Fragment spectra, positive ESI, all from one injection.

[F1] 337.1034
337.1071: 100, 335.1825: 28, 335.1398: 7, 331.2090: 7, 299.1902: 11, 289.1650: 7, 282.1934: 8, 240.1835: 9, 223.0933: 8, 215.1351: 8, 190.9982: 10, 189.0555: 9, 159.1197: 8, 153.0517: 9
Composition C18H18NaO5+; not identified further. This ion alone may not settle the call. Eluted at 3.6 min.

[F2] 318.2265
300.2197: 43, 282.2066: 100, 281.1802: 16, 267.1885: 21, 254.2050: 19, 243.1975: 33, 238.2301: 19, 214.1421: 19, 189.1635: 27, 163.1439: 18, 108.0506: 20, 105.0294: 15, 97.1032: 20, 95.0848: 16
Best ion formula, uncertain: C16H32NO5+. Eluted at 3.6 min.

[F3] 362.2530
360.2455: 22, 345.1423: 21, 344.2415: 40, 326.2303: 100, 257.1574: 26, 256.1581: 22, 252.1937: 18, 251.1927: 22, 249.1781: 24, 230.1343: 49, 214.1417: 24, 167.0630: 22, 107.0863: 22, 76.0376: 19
Best ion formula, uncertain: C18H36NO6+. Some main peaks are unassigned, so the spectrum may be mixed. Eluted at 3.6 min.

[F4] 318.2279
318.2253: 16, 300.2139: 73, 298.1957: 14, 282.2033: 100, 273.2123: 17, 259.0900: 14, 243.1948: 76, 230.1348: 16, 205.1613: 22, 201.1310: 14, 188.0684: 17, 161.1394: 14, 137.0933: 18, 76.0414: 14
Best ion formula, uncertain: C16H32NO5+. A better scan would help confirm this. Eluted at 3.6 min.

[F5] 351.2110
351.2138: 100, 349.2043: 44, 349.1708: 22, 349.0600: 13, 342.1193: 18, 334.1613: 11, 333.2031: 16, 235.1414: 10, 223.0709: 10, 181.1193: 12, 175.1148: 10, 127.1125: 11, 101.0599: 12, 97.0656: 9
By mass alone: 127.1125 C8H15O+, 97.0656 C6H9O+. Eluted at 3.6 min.

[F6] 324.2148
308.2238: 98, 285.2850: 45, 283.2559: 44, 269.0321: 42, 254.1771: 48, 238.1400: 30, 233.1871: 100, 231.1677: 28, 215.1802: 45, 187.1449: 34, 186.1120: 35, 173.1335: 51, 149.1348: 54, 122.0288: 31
Best ion formula, uncertain: C18H30NO4+. A better scan would help confirm this. Some main peaks are unassigned, so the spectrum may be mixed. Eluted at 3.7 min.

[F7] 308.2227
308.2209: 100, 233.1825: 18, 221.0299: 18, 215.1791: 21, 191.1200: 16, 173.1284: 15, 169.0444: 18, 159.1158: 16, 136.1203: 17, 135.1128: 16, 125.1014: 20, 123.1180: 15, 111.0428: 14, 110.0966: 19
Composition C18H30NO3+; not identified further. A better scan would help confirm this. Some main peaks are unassigned, so the spectrum may be mixed. Eluted at 3.7 min.

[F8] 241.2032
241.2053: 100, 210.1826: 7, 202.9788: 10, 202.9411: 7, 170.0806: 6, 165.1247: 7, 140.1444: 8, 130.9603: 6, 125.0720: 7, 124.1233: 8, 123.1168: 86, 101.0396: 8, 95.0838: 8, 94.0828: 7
By mass alone: 140.1444 C9H18N+, 125.0720 C6H9N2O+. Formula candidates: C12H25N4O+ 0.09. Eluted at 3.7 min.

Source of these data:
Organism: Homo sapiens
MS platform: maXis
Preparation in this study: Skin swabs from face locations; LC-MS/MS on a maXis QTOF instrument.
Sample metadata: time: day 14, 88 hours after use; material: facial skin swab; treatment: Colgate facial cleanser
Data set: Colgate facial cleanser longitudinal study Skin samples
Tags: Facial cleanser, skin, temporal
